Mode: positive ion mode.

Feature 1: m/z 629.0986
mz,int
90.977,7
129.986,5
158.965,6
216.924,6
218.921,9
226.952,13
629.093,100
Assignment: Likely inorganic or metal-containing ion. Confidence 0.80. Observed at 10.6 min.

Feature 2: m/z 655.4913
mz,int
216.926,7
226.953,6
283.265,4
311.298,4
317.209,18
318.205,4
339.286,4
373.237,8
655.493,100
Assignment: Tentative composition C39H68NaO6+. Observed at 10.5 min.
Peak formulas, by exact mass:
283.265 C18H35O2+
317.209 C18H30NaO3+
339.286 C19H40NaO3+
655.493 precursor

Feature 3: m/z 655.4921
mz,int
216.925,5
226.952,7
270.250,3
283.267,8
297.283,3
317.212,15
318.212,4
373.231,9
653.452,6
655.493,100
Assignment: Tentative composition C39H68NaO6+. A better scan would help confirm this. Observed at 10.4 min.

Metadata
Organism: Mus musculus
MS platform: impact
Preparation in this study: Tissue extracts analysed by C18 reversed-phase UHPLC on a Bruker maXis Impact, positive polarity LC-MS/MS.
Treatment: Candida colonization
Material: uterus
Method: C18 RP-UHPLC positive maXis Impact
Keywords: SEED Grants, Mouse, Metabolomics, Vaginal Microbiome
